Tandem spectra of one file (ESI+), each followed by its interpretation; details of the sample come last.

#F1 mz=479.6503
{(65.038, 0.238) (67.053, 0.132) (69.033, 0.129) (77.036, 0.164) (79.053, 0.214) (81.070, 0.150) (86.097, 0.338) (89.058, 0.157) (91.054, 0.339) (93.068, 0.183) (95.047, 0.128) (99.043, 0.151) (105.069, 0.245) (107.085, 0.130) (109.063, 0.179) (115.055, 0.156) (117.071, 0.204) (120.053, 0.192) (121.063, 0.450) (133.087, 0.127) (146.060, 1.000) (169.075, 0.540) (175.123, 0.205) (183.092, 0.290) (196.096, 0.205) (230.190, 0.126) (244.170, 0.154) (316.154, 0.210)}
Fragments with one fitting formula: 107.085 C8H11+, 81.070 C6H9+. Retention time: 191 s.

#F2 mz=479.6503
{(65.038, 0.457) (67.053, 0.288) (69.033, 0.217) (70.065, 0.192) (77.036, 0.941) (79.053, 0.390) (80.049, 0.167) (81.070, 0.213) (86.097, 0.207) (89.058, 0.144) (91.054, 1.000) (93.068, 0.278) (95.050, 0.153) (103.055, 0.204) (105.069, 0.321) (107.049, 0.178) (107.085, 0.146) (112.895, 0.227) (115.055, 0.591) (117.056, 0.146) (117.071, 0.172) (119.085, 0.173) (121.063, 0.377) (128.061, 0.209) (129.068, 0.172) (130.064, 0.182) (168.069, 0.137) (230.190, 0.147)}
Fragments with one fitting formula: 107.085 C8H11+, 107.049 C7H7O+, 103.055 C8H7+, 81.070 C6H9+, 80.049 C5H6N+, 70.065 C4H8N+. Possible markers: 70.065 (proline immonium). Retention time: 192 s.

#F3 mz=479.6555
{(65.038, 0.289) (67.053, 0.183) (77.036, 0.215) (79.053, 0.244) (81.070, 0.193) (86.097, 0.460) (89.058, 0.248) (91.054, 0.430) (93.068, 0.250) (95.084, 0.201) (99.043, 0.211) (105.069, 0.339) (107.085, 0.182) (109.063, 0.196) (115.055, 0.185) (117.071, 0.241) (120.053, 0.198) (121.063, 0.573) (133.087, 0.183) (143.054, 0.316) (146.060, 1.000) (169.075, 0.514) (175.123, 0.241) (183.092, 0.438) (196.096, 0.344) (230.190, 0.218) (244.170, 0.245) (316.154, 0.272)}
Fragments with one fitting formula: 107.085 C8H11+, 81.070 C6H9+. Retention time: 192 s.

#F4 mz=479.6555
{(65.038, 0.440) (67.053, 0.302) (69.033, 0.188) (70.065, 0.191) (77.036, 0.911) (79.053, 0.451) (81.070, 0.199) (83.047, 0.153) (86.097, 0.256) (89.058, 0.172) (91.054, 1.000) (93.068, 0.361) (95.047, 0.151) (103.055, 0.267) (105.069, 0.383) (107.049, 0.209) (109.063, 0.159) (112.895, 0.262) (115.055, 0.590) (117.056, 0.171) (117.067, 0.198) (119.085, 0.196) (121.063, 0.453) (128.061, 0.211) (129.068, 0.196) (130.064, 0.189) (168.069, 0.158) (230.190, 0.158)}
Fragments with one fitting formula: 107.049 C7H7O+, 103.055 C8H7+, 81.070 C6H9+, 70.065 C4H8N+. Possible markers: 70.065 (proline immonium). Retention time: 192 s.

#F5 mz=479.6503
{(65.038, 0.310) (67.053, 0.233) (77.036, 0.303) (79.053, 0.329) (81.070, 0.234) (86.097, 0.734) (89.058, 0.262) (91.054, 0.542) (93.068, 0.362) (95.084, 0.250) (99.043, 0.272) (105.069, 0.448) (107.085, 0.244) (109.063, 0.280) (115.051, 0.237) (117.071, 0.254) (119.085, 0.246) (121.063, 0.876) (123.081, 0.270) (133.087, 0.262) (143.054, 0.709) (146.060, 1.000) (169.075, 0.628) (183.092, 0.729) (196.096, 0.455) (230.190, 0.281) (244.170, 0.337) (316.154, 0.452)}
Fragments with one fitting formula: 123.081 C8H11O+, 107.085 C8H11+, 81.070 C6H9+. Retention time: 192 s.

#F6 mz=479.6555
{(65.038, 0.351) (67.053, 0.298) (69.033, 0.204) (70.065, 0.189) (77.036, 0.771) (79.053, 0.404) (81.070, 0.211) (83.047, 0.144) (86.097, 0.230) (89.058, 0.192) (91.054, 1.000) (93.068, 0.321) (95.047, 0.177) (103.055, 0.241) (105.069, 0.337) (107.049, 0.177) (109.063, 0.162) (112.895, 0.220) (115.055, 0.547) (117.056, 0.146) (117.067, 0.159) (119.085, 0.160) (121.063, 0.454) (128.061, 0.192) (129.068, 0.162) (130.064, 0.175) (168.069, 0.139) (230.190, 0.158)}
Fragments with one fitting formula: 107.049 C7H7O+, 103.055 C8H7+, 81.070 C6H9+, 70.065 C4H8N+. Possible markers: 70.065 (proline immonium). Retention time: 193 s.

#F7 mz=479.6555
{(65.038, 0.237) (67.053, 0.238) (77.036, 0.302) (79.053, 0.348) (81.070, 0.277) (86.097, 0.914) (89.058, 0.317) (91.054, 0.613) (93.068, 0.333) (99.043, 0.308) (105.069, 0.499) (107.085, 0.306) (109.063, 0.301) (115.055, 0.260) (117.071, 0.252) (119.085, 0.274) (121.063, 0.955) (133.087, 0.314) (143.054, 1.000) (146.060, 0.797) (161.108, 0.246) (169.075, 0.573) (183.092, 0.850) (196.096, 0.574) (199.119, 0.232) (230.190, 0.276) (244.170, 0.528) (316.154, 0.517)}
Fragments with one fitting formula: 107.085 C8H11+, 81.070 C6H9+. Retention time: 193 s.

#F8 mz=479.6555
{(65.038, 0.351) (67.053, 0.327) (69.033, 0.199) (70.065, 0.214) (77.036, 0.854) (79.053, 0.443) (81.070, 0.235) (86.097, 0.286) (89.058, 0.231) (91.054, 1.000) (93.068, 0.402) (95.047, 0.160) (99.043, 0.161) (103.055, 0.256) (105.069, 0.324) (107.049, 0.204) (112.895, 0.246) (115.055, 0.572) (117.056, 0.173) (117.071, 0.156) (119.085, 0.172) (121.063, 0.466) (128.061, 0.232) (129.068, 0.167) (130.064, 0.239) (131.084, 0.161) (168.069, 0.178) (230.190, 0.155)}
Fragments with one fitting formula: 107.049 C7H7O+, 103.055 C8H7+, 81.070 C6H9+, 70.065 C4H8N+. Possible markers: 70.065 (proline immonium). Retention time: 193 s.

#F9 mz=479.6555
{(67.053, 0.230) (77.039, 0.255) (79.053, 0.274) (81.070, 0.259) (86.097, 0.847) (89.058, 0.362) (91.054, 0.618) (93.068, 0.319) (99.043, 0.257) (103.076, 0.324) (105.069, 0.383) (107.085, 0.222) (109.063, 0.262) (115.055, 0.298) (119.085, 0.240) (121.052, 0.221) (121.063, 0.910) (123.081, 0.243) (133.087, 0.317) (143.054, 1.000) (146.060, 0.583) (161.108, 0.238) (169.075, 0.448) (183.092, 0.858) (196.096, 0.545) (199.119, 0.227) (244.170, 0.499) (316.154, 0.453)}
Fragments with one fitting formula: 123.081 C8H11O+, 107.085 C8H11+, 103.076 C5H11O2+, 81.070 C6H9+. Retention time: 193 s.

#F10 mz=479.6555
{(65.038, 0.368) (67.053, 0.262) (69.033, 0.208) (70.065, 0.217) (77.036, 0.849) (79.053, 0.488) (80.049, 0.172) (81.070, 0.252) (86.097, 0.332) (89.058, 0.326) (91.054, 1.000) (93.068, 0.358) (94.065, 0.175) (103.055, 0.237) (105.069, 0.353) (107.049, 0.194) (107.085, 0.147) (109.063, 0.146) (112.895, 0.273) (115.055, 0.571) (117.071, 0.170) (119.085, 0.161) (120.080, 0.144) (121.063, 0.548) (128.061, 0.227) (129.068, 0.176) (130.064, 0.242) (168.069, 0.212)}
Fragments with one fitting formula: 107.085 C8H11+, 107.049 C7H7O+, 103.055 C8H7+, 94.065 C6H8N+, 81.070 C6H9+, 80.049 C5H6N+, 70.065 C4H8N+. Possible markers: 70.065 (proline immonium). Retention time: 194 s.

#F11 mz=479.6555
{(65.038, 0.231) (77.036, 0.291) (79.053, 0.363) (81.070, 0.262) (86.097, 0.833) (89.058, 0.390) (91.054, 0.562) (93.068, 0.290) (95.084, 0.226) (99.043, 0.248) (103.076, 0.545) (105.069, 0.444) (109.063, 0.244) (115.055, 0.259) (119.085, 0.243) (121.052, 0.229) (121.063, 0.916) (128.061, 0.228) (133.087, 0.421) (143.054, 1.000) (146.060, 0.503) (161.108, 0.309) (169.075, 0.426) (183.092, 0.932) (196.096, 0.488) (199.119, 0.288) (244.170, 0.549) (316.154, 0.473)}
Fragments with one fitting formula: 103.076 C5H11O2+, 81.070 C6H9+. Retention time: 194 s.

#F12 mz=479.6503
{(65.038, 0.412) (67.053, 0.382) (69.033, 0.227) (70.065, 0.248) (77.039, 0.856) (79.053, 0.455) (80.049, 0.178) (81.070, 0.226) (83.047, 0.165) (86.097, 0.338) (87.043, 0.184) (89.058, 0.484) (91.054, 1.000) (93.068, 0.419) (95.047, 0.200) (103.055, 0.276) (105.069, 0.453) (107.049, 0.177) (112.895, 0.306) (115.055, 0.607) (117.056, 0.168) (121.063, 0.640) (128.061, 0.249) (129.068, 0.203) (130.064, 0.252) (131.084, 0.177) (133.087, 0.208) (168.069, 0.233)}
Fragments with one fitting formula: 107.049 C7H7O+, 103.055 C8H7+, 81.070 C6H9+, 80.049 C5H6N+, 70.065 C4H8N+. Possible markers: 70.065 (proline immonium). Retention time: 194 s.

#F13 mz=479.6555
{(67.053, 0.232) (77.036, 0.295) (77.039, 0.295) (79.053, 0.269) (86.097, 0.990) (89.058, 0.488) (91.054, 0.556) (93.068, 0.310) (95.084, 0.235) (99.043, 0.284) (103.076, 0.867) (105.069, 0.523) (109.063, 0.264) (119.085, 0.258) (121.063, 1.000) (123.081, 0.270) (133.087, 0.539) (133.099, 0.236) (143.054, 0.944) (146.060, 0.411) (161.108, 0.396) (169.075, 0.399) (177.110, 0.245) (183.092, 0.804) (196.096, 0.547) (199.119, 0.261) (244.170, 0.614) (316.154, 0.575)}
Fragments with one fitting formula: 123.081 C8H11O+, 103.076 C5H11O2+. Retention time: 195 s.

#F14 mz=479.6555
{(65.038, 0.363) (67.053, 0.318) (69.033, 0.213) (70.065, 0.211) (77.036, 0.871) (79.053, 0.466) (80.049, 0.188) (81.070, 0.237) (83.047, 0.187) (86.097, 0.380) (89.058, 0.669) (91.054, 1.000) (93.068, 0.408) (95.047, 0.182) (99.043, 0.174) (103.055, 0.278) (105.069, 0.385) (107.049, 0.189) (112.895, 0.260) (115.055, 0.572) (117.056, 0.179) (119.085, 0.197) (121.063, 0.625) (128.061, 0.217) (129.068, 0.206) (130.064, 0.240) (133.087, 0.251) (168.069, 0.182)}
Fragments with one fitting formula: 107.049 C7H7O+, 103.055 C8H7+, 81.070 C6H9+, 80.049 C5H6N+, 70.065 C4H8N+. Possible markers: 70.065 (proline immonium). Retention time: 195 s.

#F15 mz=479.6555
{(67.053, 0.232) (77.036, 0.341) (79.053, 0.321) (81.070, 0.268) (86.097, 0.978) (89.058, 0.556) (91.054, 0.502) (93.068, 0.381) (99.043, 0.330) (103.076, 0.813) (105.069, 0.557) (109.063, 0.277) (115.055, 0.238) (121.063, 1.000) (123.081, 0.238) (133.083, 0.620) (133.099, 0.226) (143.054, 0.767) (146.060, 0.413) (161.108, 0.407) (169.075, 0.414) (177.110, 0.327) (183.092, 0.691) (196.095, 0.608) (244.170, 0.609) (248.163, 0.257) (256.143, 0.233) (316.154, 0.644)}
Fragments with one fitting formula: 123.081 C8H11O+, 103.076 C5H11O2+, 81.070 C6H9+. Retention time: 195 s.

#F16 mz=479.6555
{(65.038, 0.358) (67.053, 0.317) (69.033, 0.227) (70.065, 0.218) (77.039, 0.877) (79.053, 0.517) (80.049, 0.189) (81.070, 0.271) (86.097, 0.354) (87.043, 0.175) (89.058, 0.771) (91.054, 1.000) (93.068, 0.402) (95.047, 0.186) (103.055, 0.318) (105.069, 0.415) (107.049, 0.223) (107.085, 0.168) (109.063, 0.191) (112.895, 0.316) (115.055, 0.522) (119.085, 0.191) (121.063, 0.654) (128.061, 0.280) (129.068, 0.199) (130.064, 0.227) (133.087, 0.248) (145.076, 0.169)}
Fragments with one fitting formula: 107.085 C8H11+, 107.049 C7H7O+, 103.055 C8H7+, 81.070 C6H9+, 80.049 C5H6N+, 70.065 C4H8N+. Possible markers: 70.065 (proline immonium). Retention time: 195 s.

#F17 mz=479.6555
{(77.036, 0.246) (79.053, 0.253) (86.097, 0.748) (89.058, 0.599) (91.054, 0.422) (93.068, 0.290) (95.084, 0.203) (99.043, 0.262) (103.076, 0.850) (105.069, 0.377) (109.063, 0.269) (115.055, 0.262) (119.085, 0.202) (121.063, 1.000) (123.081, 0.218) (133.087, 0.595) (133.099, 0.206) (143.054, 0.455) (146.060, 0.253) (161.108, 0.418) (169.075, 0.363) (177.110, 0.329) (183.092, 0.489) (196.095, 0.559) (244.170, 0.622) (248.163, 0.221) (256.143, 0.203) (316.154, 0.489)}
Fragments with one fitting formula: 123.081 C8H11O+, 103.076 C5H11O2+. Retention time: 196 s.

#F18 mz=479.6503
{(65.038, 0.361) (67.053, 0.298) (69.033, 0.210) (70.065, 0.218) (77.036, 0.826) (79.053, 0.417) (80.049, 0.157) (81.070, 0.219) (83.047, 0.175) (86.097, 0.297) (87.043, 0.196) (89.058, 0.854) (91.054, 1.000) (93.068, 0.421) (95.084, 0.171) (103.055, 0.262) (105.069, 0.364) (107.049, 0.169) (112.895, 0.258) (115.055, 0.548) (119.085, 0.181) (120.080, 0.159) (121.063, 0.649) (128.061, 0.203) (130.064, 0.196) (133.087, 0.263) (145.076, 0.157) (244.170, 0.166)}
Fragments with one fitting formula: 107.049 C7H7O+, 103.055 C8H7+, 81.070 C6H9+, 80.049 C5H6N+, 70.065 C4H8N+. Possible markers: 70.065 (proline immonium). Retention time: 196 s.

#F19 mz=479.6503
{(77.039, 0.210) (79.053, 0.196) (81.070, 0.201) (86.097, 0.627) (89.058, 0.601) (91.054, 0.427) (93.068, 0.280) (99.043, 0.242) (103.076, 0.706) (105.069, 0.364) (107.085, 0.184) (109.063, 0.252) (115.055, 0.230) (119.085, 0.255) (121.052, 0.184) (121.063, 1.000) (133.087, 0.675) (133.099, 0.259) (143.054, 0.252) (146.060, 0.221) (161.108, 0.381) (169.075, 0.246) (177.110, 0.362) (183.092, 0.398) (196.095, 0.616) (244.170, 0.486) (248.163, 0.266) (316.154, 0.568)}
Fragments with one fitting formula: 107.085 C8H11+, 103.076 C5H11O2+, 81.070 C6H9+. Retention time: 196 s.

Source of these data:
Species named by the depositors: Water
Material: river water passive sampler extract
Method: in-house method, reversed-phase LC-HRMS
Accession: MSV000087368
